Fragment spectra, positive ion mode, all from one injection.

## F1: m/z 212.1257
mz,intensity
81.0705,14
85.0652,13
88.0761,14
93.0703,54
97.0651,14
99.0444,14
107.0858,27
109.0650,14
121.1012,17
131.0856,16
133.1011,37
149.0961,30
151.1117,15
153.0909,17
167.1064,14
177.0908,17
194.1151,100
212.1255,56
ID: Mass differences fit H2O to 194.1151. By mass alone: 88.0761 C4H10NO+, 85.0652 C5H9O+. RT 2.7 min.

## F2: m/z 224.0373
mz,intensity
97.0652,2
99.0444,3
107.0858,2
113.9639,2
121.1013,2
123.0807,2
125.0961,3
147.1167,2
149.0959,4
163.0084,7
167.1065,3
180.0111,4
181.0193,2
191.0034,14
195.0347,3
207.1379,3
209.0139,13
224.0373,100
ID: C10H10NO3S+; most likely C10H9NO3S as [M+H]+. No structure assigned. RT 2.7 min.
Fragment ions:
  99.0444: C5H7O2+ (C5H3NOS lost)
  113.9639: C3NO2S+ (C7H10O lost)
  163.0084: C8H5NOS+•
  180.0111: C8H6NO2S+ (C2H4O lost)
  181.0193: C8H7NO2S+•
  191.0034: C9H5NO2S+•
  195.0347: C9H9NO2S+•
  209.0139: C9H7NO3S+•
  224.0373: C10H10NO3S+ (precursor)

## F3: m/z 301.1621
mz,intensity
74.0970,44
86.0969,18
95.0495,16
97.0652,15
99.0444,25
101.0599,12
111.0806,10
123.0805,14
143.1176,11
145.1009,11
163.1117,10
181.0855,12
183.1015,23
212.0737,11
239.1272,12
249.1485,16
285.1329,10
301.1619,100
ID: By mass alone: 163.1117 C11H15O+, 145.1009 C11H13+, 143.1176 C7H15N2O+, 123.0805 C8H11O+, 111.0806 C7H11O+, 101.0599 C5H9O2+, 99.0444 C5H7O2+, 97.0652 C6H9O+, 95.0495 C6H7O+, 86.0969 C5H12N+. Often a marker: 86.0969 (leucine or isoleucine immonium); isomers are possible. RT 2.7 min.

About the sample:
Organism: Homo sapiens
Acquired on: Q Exactive
Study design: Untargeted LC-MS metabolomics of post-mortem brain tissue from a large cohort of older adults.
Sample: material: brain tissue
Study: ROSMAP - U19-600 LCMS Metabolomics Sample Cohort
